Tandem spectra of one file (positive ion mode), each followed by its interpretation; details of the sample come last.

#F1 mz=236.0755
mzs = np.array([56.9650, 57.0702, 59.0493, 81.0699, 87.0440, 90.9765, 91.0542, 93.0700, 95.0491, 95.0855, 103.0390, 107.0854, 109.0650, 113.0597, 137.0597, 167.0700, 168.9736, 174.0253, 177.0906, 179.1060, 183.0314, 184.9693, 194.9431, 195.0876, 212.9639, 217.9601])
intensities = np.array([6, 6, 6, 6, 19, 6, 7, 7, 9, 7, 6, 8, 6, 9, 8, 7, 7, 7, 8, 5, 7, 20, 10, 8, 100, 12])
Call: Low-mass fragments fit 137.0597 C8H9O2+, 109.0650 C7H9O+, 107.0854 C8H11+, 103.0390 C4H7O3+, 95.0855 C7H11+, 95.0491 C6H7O+, 93.0700 C7H9+, 91.0542 C7H7+, 87.0440 C4H7O2+, 81.0699 C6H9+, 59.0493 C3H7O+, 57.0702 C4H9+. RT = 1.7 min

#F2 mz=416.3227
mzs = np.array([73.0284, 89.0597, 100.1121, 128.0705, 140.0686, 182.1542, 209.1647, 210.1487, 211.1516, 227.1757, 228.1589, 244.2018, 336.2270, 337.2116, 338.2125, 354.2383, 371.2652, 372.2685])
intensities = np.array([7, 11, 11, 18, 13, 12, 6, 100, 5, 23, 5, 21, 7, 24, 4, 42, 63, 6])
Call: Neutral losses: C2H7N to 371.2652. Low-mass fragments fit 128.0705 C6H10NO2+, 100.1121 C6H14N+, 89.0597 C4H9O2+, 73.0284 C3H5O2+. RT = 2.1 min

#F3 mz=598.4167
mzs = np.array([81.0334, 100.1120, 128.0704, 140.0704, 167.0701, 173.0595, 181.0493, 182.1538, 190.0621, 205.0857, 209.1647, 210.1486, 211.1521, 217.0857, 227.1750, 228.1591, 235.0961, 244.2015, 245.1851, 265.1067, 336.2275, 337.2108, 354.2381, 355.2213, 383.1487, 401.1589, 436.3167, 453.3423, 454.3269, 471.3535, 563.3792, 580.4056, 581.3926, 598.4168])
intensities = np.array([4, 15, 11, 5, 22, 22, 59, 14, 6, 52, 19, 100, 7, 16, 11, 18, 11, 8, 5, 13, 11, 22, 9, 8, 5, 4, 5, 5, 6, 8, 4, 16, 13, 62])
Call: Ion C30H56N5O7+, likely [M+H]+ of C30H55N5O7; structure open. This scan alone may not settle the call. Estimated probability 0.83. RT = 3.4 min.
Peak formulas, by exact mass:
- 598.4168 precursor
- 580.4056 C30H54N5O6+
- 563.3792 C30H51N4O6+
- 471.3535 C24H47N4O5+
- 454.3269 C24H44N3O5+
- 453.3423 C24H45N4O4+
- 436.3167 C24H42N3O4+
- 354.2381 C18H32N3O4+
- 336.2275 C18H30N3O3+
- 265.1067 C14H17O5+
- 245.1851 C12H25N2O3+
- 244.2015 C12H26N3O2+
- 235.0961 C13H15O4+
- 228.1591 C12H22NO3+
- 227.1750 C12H23N2O2+
- 217.0857 C13H13O3+
- 210.1486 C12H20NO2+
- 209.1647 C12H21N2O+
- 205.0857 C12H13O3+
- 182.1538 C11H20NO+
- 181.0493 C9H9O4+
- 173.0595 C11H9O2+
- 167.0701 C9H11O3+
- 140.0704 C7H10NO2+
- 128.0704 C6H10NO2+
- 100.1120 C6H14N+
- 81.0334 C5H5O+

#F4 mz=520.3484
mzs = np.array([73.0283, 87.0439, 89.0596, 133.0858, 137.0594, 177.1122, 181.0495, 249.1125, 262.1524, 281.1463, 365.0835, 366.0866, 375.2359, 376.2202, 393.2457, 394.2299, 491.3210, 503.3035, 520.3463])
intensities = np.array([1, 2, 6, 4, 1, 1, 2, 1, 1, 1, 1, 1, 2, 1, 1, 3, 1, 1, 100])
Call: Low-mass fragments fit 133.0858 C6H13O3+, 89.0596 C4H9O2+, 87.0439 C4H7O2+, 73.0283 C3H5O2+. RT = 3.2 min

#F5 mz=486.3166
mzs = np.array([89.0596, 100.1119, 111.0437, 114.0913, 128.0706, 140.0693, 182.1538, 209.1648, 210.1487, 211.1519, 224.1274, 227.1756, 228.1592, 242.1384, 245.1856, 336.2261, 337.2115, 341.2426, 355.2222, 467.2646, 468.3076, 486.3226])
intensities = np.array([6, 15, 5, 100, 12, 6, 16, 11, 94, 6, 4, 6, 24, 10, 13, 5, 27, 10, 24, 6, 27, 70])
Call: Tentative formulas, best first: C24H44N3O7+ (91% of fragment height). If right, neutral C24H43N3O7, [M+H]+. Under C24H44N3O7+: peaks explained: 468.3076 C24H42N3O6+, 355.2222 C18H31N2O5+, 341.2426 C18H33N2O4+, 337.2115 C18H29N2O4+, 245.1856 C12H25N2O3+, 242.1384 C12H20NO4+, 228.1592 C12H22NO3+, 227.1756 C12H23N2O2+, 224.1274 C12H18NO3+, 210.1487 C12H20NO2+, 209.1648 C12H21N2O+, 182.1538 C11H20NO+, 128.0706 C6H10NO2+, 114.0913 C6H12NO+, 111.0437 C6H7O2+, 100.1119 C6H14N+. RT = 3.4 min

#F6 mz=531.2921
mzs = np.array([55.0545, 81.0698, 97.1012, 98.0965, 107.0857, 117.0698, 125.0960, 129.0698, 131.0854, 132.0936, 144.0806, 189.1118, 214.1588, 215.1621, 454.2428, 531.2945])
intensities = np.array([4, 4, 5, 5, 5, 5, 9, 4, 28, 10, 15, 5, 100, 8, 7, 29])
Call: Low-mass fragments fit 144.0806 C10H10N+, 131.0854 C10H11+, 125.0960 C8H13O+. RT = 5.6 min

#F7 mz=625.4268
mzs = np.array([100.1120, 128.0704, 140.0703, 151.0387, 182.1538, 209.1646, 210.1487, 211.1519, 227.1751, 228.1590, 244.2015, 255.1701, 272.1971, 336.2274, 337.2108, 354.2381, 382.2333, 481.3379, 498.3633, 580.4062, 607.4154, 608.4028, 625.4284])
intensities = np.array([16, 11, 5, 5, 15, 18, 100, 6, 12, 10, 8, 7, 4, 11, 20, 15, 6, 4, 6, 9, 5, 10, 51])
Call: Ion C31H57N6O7+, likely [M+H]+ of C31H56N6O7; structure open. Estimated probability 0.82. RT = 3.4 min.
Peak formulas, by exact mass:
- 625.4284 precursor
- 608.4028 C31H54N5O7+
- 607.4154 C31H55N6O6+
- 580.4062 C30H54N5O6+
- 498.3633 C25H48N5O5+
- 481.3379 C25H45N4O5+
- 382.2333 C19H32N3O5+
- 354.2381 C18H32N3O4+
- 336.2274 C18H30N3O3+
- 272.1971 C13H26N3O3+
- 255.1701 C13H23N2O3+
- 244.2015 C12H26N3O2+
- 228.1590 C12H22NO3+
- 227.1751 C12H23N2O2+
- 210.1487 C12H20NO2+
- 209.1646 C12H21N2O+
- 182.1538 C11H20NO+
- 151.0387 C8H7O3+
- 140.0703 C7H10NO2+
- 128.0704 C6H10NO2+
- 100.1120 C6H14N+

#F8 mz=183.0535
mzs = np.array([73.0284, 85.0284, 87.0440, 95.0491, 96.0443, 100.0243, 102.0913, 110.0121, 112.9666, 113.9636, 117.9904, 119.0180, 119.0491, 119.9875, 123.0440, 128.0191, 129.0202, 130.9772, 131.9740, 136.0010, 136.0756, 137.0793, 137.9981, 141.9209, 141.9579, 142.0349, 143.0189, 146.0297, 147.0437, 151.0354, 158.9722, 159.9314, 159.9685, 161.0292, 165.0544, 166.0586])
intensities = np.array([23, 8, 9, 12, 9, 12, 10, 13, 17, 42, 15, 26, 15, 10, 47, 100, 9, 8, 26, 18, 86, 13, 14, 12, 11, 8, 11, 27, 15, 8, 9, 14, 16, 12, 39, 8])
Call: Low-mass fragments fit 123.0440 C7H7O2+, 102.0913 C5H12NO+, 87.0440 C4H7O2+, 73.0284 C3H5O2+. RT = 0.3 min

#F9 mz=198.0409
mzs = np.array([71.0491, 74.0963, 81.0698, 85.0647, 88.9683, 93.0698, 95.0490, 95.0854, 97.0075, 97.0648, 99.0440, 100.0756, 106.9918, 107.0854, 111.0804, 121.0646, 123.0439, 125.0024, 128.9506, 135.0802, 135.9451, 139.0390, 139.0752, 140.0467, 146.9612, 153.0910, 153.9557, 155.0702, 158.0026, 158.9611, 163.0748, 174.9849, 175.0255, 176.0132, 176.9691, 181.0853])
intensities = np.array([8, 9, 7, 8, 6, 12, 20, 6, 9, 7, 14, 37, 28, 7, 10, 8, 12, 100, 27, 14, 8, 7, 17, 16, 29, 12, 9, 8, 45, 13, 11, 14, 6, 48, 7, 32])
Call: Low-mass fragments fit 139.0390 C7H7O3+, 123.0439 C7H7O2+, 121.0646 C8H9O+, 99.0440 C5H7O2+, 95.0490 C6H7O+, 93.0698 C7H9+, 81.0698 C6H9+, 71.0491 C4H7O+. RT = 0.5 min

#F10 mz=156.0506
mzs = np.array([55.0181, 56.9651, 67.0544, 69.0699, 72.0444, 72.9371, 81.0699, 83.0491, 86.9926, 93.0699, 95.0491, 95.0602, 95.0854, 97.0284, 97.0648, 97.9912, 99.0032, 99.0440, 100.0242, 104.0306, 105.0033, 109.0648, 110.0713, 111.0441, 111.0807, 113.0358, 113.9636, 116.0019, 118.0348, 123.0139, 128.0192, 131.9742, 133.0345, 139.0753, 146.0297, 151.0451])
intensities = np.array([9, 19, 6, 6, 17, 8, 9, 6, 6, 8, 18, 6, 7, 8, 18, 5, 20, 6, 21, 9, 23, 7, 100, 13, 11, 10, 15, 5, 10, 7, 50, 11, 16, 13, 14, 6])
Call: Neutral losses: C2H4 to 128.0192. RT = 0.3 min

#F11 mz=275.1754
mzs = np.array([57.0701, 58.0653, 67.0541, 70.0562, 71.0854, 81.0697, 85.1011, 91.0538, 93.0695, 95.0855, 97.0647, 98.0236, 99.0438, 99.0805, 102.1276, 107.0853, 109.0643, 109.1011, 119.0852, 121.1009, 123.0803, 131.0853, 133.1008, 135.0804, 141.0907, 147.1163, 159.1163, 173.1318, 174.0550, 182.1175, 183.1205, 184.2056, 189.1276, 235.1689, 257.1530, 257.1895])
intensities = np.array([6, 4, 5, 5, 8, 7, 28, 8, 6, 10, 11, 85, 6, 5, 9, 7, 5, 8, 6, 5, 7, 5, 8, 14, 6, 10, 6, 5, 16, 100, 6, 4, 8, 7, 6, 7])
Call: Ion C16H23N2O2+, likely [M+H]+ of C16H22N2O2; structure open. Likely class: Benzene and substituted derivatives. This scan alone may not settle the call. Estimated probability 0.89. RT = 5.7 min.
Peak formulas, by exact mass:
- 235.1689 C15H23O2+
- 189.1276 C13H17O+
- 182.1175 C10H16NO2+
- 174.0550 C10H8NO2+
- 173.1318 C13H17+
- 159.1163 C12H15+
- 147.1163 C11H15+
- 141.0907 C8H13O2+
- 135.0804 C9H11O+
- 133.1008 C10H13+
- 131.0853 C10H11+
- 123.0803 C8H11O+
- 121.1009 C9H13+
- 119.0852 C9H11+
- 109.1011 C8H13+
- 109.0643 C7H9O+
- 107.0853 C8H11+
- 102.1276 C6H16N+
- 99.0805 C6H11O+
- 99.0438 C5H7O2+
- 98.0236 C4H4NO2+
- 97.0647 C6H9O+
- 95.0855 C7H11+
- 93.0695 C7H9+
- 91.0538 C7H7+
- 85.1011 C6H13+
- 81.0697 C6H9+
- 71.0854 C5H11+
- 67.0541 C5H7+
- 58.0653 C3H8N+
- 57.0701 C4H9+

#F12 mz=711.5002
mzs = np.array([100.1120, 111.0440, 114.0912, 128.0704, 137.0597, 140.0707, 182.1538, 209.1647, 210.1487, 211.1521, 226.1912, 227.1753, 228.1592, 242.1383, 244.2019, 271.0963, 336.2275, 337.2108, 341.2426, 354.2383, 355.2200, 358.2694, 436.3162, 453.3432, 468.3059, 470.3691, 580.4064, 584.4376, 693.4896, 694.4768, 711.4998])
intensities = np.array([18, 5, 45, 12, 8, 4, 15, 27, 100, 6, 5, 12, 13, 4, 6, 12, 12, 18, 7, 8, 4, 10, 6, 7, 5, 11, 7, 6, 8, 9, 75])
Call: Ion C36H67N6O8+, likely [M+H]+ of C36H66N6O8; structure open. Estimated probability 0.72. RT = 3.6 min.
Peak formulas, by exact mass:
- 711.4998 precursor
- 694.4768 C36H64N5O8+
- 693.4896 C36H65N6O7+
- 584.4376 C30H58N5O6+
- 580.4064 C30H54N5O6+
- 470.3691 C24H48N5O4+
- 468.3059 C24H42N3O6+
- 436.3162 C24H42N3O4+
- 358.2694 C18H36N3O4+
- 354.2383 C18H32N3O4+
- 341.2426 C18H33N2O4+
- 336.2275 C18H30N3O3+
- 271.0963 C16H15O4+
- 244.2019 C12H26N3O2+
- 242.1383 C12H20NO4+
- 228.1592 C12H22NO3+
- 227.1753 C12H23N2O2+
- 226.1912 C12H24N3O+
- 210.1487 C12H20NO2+
- 209.1647 C12H21N2O+
- 182.1538 C11H20NO+
- 140.0707 C7H10NO2+
- 137.0597 C8H9O2+
- 128.0704 C6H10NO2+
- 114.0912 C6H12NO+
- 111.0440 C6H7O2+
- 100.1120 C6H14N+

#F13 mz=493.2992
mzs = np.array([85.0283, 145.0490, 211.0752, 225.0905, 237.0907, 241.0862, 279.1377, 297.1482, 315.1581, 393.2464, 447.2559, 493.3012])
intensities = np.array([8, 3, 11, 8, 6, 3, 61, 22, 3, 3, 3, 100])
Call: Ion formula C23H42N4NaO6+; adduct and structure open. This ion alone may not settle the call. RT = 3.0 min

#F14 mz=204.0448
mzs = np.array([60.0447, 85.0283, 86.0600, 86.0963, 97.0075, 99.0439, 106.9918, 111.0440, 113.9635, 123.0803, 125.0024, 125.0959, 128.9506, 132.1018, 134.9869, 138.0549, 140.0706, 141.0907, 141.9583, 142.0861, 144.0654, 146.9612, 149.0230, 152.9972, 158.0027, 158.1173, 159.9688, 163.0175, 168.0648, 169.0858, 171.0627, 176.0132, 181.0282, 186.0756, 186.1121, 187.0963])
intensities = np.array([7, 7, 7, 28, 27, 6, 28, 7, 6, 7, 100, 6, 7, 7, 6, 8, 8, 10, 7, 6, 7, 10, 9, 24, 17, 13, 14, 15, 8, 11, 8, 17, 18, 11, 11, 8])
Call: Neutral losses: C2H4 to 176.0132, C2H6O to 158.0027. Low-mass fragments fit 144.0654 C6H10NO3+, 111.0440 C6H7O2+, 99.0439 C5H7O2+, 86.0600 C4H8NO+, 85.0283 C4H5O2+, 60.0447 C2H6NO+. RT = 0.5 min

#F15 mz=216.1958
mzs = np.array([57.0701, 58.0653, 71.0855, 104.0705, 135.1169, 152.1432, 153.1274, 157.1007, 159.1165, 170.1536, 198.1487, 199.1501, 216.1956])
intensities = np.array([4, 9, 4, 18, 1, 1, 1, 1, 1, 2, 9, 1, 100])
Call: Ion C12H26NO2+, likely [M+H]+ of C12H25NO2; structure open. Estimated probability 0.75. RT = 3.7 min.
Peak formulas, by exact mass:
- 216.1956 precursor
- 170.1536 C10H20NO+
- 153.1274 C10H17O+
- 152.1432 C10H18N+
- 135.1169 C10H15+
- 104.0705 C4H10NO2+
- 71.0855 C5H11+
- 58.0653 C3H8N+
- 57.0701 C4H9+

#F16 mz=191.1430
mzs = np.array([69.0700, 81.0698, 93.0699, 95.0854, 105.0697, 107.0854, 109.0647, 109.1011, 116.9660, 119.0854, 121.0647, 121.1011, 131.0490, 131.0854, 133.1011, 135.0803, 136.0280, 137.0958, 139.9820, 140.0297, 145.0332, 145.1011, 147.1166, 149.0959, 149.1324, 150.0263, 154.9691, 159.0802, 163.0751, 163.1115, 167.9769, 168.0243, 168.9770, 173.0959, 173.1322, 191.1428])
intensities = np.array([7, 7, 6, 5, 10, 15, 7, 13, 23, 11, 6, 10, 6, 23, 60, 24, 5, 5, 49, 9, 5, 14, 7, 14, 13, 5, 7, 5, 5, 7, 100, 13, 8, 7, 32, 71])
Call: Ion formula C13H19O+; adduct and structure open. Estimated probability 1.00. RT = 3.3 min.
Peak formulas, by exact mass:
- 191.1428 precursor
- 173.1322 C13H17+
- 163.1115 C11H15O+
- 149.1324 C11H17+
- 149.0959 C10H13O+
- 147.1166 C11H15+
- 145.1011 C11H13+
- 137.0958 C9H13O+
- 135.0803 C9H11O+
- 133.1011 C10H13+
- 131.0854 C10H11+
- 121.1011 C9H13+
- 121.0647 C8H9O+
- 119.0854 C9H11+
- 109.1011 C8H13+
- 109.0647 C7H9O+
- 107.0854 C8H11+
- 105.0697 C8H9+
- 95.0854 C7H11+
- 93.0699 C7H9+
- 81.0698 C6H9+
- 69.0700 C5H9+

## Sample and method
Source given for the study: built environment
Instrument: Q Exactive
Preparation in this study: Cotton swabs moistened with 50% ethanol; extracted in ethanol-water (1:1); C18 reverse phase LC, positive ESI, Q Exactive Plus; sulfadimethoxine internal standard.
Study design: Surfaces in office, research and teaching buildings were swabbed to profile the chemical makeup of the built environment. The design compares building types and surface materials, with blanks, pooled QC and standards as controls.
Setting: research building
Surface location: floor_lab
Material: cloth surface swab
Method: C18 positive ESI Q Exactive Plus
Extract: 50% ethanol
Data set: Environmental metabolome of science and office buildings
Keywords: built environment
Accession: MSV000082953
